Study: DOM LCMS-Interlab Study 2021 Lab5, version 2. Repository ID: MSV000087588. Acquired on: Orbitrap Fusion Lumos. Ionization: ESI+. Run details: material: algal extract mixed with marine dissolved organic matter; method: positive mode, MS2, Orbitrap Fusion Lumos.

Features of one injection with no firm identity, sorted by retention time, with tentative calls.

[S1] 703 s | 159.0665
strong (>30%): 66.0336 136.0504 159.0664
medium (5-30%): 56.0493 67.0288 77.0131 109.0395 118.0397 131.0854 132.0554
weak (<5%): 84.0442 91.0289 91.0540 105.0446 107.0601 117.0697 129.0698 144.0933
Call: C8H7N4+; most likely C8H6N4 as [M+H]+. No structure assigned. Confidence 0.71.
Fragment ions: 66.0336 = C4H4N+ (C4H3N3 lost); 67.0288 = C3H3N2+ (C5H4N2 lost); 77.0131 = C4HN2+ (C4H6N2 lost); 91.0289 = C5H3N2+ (C3H4N2 lost); 118.0397 = C6H4N3+ (C2H3N lost); 132.0554 = C7H6N3+ (HCN lost); 159.0664 = C8H7N4+ precursor

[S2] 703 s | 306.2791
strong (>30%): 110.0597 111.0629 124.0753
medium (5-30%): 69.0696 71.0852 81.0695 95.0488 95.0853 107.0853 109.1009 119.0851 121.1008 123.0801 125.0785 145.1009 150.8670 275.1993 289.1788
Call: C20H36NO+; most likely C20H35NO as [M+H]+. No structure assigned. Confidence 0.84.
Fragment ions: 69.0696 = C5H9+; 71.0852 = C5H11+; 81.0695 = C6H9+; 95.0488 = C6H7O+; 95.0853 = C7H11+; 107.0853 = C8H11+ (C12H25NO lost); 109.1009 = C8H13+ (C12H23NO lost); 110.0597 = C6H8NO+ (C14H28 lost); 119.0851 = C9H11+ (C11H25NO lost); 121.1008 = C9H13+ (C11H23NO lost); 123.0801 = C8H11O+ (C12H25N lost); 124.0753 = C7H10NO+ (C13H26 lost); 145.1009 = C11H13+ (C9H23NO lost)

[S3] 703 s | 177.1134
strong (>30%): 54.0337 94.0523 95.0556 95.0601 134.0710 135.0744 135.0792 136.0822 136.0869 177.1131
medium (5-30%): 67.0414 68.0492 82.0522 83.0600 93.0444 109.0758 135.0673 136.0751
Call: Ion formula probably C9H13N4+. Confidence 0.82.
Fragment ions: 54.0337 = C3H4N+ (C6H9N3 lost); 68.0492 = C4H6N+ (C5H7N3 lost); 83.0600 = C4H7N2+ (C5H6N2 lost); 93.0444 = C5H5N2+ (C4H8N2 lost); 94.0523 = C5H6N2+•; 95.0601 = C5H7N2+ (C4H6N2 lost); 109.0758 = C6H9N2+ (C3H4N2 lost); 134.0710 = C7H8N3+ (C2H5N lost); 135.0792 = C7H9N3+•; 136.0869 = C7H10N3+ (C2H3N lost); 177.1131 = C9H13N4+ precursor
